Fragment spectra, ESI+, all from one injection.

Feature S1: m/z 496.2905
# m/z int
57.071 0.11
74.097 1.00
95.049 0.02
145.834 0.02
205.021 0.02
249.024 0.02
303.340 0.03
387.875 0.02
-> Ion formula probably C26H42NO8+. Another ion of the same compound would help confirm this. Confidence 0.72. Retention time: 7.0 min.
Fragment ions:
- 74.097: C4H12N+
- 57.071: C4H9+

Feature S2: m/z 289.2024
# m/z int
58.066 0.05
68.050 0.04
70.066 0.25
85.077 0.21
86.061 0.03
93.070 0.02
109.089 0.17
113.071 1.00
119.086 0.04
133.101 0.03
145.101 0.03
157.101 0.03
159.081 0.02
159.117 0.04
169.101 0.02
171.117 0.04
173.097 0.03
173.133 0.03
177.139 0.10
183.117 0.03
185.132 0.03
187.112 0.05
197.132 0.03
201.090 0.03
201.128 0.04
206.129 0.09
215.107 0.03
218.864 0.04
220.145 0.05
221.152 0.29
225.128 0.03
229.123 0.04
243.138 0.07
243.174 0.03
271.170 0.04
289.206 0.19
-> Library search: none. Tentative formulas, best first: C16H25N4O+ 0.47. Low-mass fragments fit 113.071 C5H9N2O+, 85.077 C4H9N2+, 70.066 C4H8N+. Commonly read as 70.066 (proline immonium), though other structures fit. Retention time: 7.1 min.

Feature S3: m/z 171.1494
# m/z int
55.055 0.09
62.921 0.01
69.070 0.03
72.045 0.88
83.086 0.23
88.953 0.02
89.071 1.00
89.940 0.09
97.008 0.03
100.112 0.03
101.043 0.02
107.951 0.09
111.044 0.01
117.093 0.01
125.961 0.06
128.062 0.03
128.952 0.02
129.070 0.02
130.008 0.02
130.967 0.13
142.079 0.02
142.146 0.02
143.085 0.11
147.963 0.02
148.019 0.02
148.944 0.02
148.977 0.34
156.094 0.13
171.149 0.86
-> Ion C9H19N2O+, likely [M+H]+ of C9H18N2O; structure open. Confidence 0.88. Retention time: 7.1 min.
Fragment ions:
- 171.149: C9H19N2O+ (precursor)
- 89.071: C3H9N2O+ (loss of C6H10)
- 83.086: C6H11+ (loss of C3H8N2O)
- 72.045: C3H6NO+ (loss of C6H13N)
- 55.055: C4H7+
Chance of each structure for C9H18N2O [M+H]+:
- 3-Cyclohexyl-1,1-dimethylurea, CN(C)C(=O)NC1CCCCC1, p=0.49
- not listed, p=0.51

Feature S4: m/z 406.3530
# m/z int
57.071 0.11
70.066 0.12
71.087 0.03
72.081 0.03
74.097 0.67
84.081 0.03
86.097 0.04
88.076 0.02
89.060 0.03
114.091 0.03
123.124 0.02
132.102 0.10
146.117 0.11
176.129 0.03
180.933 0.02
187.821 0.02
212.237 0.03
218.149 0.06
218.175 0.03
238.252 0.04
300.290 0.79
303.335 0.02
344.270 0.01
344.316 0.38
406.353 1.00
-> [M+H]+ of C22H47NO5; a weak lead is CCCCCCCCCCCCN(CCOCCO)CCOCCOCCO or something close to it. Confidence 0.50. Retention time: 7.1 min.
Fragment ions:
- 406.353: C22H48NO5+ (precursor)
- 300.290: C18H38NO2+
- 212.237: C14H30N+
- 176.129: C8H18NO3+
- 146.117: C7H16NO2+
- 132.102: C6H14NO2+
- 114.091: C6H12NO+
- 86.097: C5H12N+
- 74.097: C4H12N+
- 70.066: C4H8N+
- 57.071: C4H9+
Chance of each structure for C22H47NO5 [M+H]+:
- CCCCCCCCCCCCN(CCOCCO)CCOCCOCCO, p=0.50
- not listed, p=0.50

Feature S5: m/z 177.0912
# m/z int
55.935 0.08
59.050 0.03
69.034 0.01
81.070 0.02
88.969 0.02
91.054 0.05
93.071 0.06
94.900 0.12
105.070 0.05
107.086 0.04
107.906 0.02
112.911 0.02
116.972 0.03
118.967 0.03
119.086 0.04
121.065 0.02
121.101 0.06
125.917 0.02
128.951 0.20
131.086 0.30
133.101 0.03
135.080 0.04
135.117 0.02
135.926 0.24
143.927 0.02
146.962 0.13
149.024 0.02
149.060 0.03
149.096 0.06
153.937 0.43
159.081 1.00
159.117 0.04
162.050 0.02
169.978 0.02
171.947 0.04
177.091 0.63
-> Ion C11H13O2+, likely [M+H]+ of C11H12O2; structure open. Confidence 0.85. Retention time: 7.1 min.
Fragment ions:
- 177.091: C11H13O2+ (precursor)
- 159.081: C11H11O+ (loss of H2O)
- 149.096: C10H13O+ (loss of CO)
- 135.080: C9H11O+ (loss of C2H2O)
- 131.086: C10H11+ (loss of CH2O2)
- 121.101: C9H13+ (loss of C2O2)
- 107.086: C8H11+ (loss of C3H2O2)
- 105.070: C8H9+ (loss of C3H4O2)
- 93.071: C7H9+ (loss of C4H4O2)
- 91.054: C7H7+ (loss of C4H6O2)

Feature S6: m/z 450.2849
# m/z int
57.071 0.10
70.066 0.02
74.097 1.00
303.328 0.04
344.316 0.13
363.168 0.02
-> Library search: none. Tentative formulas, best first: C25H40NO6+ 0.46. Low-mass fragments fit 74.097 C4H12N+, 57.071 C4H9+. Retention time: 7.1 min.

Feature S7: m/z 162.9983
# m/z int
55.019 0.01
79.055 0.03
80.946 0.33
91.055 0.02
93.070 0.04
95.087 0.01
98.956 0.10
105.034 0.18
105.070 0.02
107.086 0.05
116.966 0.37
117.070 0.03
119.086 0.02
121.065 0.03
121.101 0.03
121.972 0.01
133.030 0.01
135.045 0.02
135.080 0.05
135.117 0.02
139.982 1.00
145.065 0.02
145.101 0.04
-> Reads as inorganic or metal-containing ion. This scan alone may not settle the call. Confidence 0.78. Retention time: 7.2 min.

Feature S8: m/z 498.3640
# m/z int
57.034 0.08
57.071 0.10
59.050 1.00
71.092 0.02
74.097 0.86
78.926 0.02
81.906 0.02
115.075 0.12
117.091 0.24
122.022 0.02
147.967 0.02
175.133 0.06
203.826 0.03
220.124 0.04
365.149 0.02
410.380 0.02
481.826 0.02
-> Ion formula probably C24H52NO9+. The call may need more than this one scan. Confidence 0.75. Retention time: 7.2 min.
Fragment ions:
- 175.133: C9H19O3+
- 117.091: C6H13O2+
- 115.075: C6H11O2+
- 59.050: C3H7O+
- 57.071: C4H9+
- 57.034: C3H5O+

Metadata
Source given for the study: environmental samples
Mass spectrometer: Q Exactive HF
Preparation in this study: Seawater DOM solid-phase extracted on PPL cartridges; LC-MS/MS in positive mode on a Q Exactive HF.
Extract: PPL solid-phase extraction
Material: seawater dissolved organic matter
Setting: ocean cast 12
Method: LC-MS/MS positive mode, Q Exactive HF
Project: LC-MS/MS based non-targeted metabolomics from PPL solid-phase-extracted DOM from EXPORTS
Keywords: DOM, LC-MS/MS
Accession: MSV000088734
